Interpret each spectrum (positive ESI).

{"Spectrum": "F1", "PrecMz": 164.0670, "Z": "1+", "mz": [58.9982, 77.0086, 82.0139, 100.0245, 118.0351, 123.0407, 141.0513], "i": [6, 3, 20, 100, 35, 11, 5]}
Reads as magnesium adduct ion (MgC6H10N3O+). RT = 16.0 min

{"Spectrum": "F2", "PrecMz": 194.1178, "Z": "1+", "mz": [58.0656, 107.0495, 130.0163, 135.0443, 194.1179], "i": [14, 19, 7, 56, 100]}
Likely formula C11H16NO2 ([M]+, ion C11H16NO2+). RT = 16.0 min.
Annotated peaks: 58.0656: C3H8N+; 107.0495: C7H7O+ loss of C4H9NO; 135.0443: C8H7O2+ loss of C3H9N; 194.1179: C11H16NO2+ precursor
Candidates for C11H16NO2 [M]+, with the chance of each: (4-carboxyphenyl)methyl-trimethylazanium, C[N+](C)(C)Cc1ccc(C(=O)O)cc1, p=0.52; (3-carboxyphenyl)methyl-trimethylazanium, C[N+](C)(C)Cc1cccc(C(=O)O)c1, p=0.06; not listed, p=0.42

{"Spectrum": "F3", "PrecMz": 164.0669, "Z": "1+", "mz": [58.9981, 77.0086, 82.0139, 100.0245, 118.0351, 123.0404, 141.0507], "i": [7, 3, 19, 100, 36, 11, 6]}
Reads as magnesium adduct ion (MgC6H10N3O+). RT = 16.1 min

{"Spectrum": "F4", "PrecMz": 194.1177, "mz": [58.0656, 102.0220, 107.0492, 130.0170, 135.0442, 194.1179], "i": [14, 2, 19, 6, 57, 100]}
Likely formula C11H16NO2 ([M]+, ion C11H16NO2+). RT = 16.2 min.
Annotated peaks: 58.0656: C3H8N+; 107.0492: C7H7O+ loss of C4H9NO; 135.0442: C8H7O2+ loss of C3H9N; 194.1179: C11H16NO2+ precursor
Candidates for C11H16NO2 [M]+, with the chance of each: (4-carboxyphenyl)methyl-trimethylazanium, C[N+](C)(C)Cc1ccc(C(=O)O)cc1, p=0.52; (3-carboxyphenyl)methyl-trimethylazanium, C[N+](C)(C)Cc1cccc(C(=O)O)c1, p=0.06; not listed, p=0.42

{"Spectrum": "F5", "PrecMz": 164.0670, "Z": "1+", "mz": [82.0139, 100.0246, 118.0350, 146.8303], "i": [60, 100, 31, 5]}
Reads as magnesium adduct ion (MgC6H10N3O+). A better scan would help confirm this. RT = 16.4 min

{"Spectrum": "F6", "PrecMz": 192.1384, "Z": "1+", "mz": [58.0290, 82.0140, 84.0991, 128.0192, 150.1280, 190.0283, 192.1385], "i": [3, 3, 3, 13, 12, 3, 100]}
Likely formula C12H17NO ([M+H]+, ion C12H18NO+). RT = 16.8 min

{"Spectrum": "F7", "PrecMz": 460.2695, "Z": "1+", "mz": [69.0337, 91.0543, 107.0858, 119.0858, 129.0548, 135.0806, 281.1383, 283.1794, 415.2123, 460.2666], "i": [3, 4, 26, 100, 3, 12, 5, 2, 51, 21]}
Ion formula probably C26H38NO6+. A better scan would help confirm this. RT = 17.2 min.
Annotated peaks: 107.0858: C8H11+; 119.0858: C9H11+; 135.0806: C9H11O+; 281.1383: C15H21O5+; 415.2123: C24H31O6+ loss of C2H7N; 460.2666: C26H38NO6+ precursor

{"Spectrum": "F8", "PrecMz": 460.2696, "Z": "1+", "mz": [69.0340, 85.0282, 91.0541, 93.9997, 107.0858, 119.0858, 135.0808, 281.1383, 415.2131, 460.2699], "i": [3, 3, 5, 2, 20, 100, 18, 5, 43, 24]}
Ion formula probably C26H38NO6+. A better scan would help confirm this. RT = 17.5 min.
Annotated peaks: 91.0541: C7H7+; 107.0858: C8H11+; 119.0858: C9H11+; 135.0808: C9H11O+; 281.1383: C15H21O5+; 415.2131: C24H31O6+ loss of C2H7N; 460.2699: C26H38NO6+ precursor

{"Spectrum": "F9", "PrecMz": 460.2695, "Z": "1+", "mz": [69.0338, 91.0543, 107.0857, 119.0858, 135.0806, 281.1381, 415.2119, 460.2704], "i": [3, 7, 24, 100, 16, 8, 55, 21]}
Precursor loses C2H7N to 415.2119. Low-mass fragments fit 135.0806 C9H11O+, 119.0858 C9H11+, 107.0857 C8H11+, 91.0543 C7H7+. RT = 17.7 min

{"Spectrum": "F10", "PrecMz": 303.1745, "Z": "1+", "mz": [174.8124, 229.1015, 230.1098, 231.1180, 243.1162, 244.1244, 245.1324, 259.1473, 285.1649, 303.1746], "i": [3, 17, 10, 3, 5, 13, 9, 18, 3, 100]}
Ion formula C22H23O+; adduct and structure open. RT = 18.0 min.
Annotated peaks: 229.1015: C18H13+ loss of C4H10O; 230.1098: C18H14+•; 231.1180: C18H15+ loss of C4H8O; 244.1244: C19H16+•; 245.1324: C19H17+ loss of C3H6O; 285.1649: C22H21+ loss of H2O; 303.1746: C22H23O+ precursor

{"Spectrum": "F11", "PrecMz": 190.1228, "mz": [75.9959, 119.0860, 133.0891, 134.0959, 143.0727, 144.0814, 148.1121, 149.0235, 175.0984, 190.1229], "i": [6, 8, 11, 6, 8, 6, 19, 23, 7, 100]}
Ion formula C12H16NO+; adduct and structure open. RT = 18.0 min.
Annotated peaks: 119.0860: C9H11+ loss of C3H5NO; 133.0891: C9H11N+•; 134.0959: C9H12N+ loss of C3H4O; 143.0727: C10H9N+•; 144.0814: C10H10N+ loss of C2H6O; 148.1121: C10H14N+ loss of C2H2O; 190.1229: C12H16NO+ precursor

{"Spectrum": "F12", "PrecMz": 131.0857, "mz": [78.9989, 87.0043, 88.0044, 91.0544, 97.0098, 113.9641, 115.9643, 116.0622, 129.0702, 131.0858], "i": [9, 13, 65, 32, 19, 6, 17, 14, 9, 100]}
Ion formula probably C10H11+. RT = 18.4 min

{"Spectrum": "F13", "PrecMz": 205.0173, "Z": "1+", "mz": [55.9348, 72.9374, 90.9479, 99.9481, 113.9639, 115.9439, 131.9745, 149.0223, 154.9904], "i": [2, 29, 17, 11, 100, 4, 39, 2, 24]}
Reads as inorganic or metal-containing ion. RT = 18.4 min

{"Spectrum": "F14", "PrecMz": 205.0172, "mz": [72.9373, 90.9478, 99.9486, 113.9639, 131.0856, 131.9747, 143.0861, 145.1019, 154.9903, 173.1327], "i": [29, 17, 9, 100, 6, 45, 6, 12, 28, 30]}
Reads as inorganic or metal-containing ion. RT = 18.6 min

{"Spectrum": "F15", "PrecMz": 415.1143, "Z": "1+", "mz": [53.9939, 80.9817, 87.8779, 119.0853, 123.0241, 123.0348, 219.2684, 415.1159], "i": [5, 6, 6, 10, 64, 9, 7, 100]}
Likely formula C26H16F2O3 ([M+H]+, ion C26H17F2O3+). Class: Benzene and substituted derivatives. A better scan would help confirm this. RT = 18.7 min.
Candidates for C26H16F2O3 [M+H]+, with the chance of each: O=C(c1ccc(F)cc1)c1ccc(Oc2ccc(C(=O)c3ccc(F)cc3)cc2)cc1, p=0.33; O=C(c1ccc(Oc2ccc(C(=O)c3ccccc3F)cc2)cc1)c1ccccc1F, p=0.05; O=C(c1ccc(Oc2ccc(C(=O)c3cccc(F)c3)cc2)cc1)c1cccc(F)c1, p=0.05; not listed, p=0.57

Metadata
Organism: Camellia sinensis
MS platform: Thermo Q-Exactive Focus
Preparation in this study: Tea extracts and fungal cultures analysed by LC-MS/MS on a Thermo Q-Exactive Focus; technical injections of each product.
This injection: material: dark tea leaves
Title: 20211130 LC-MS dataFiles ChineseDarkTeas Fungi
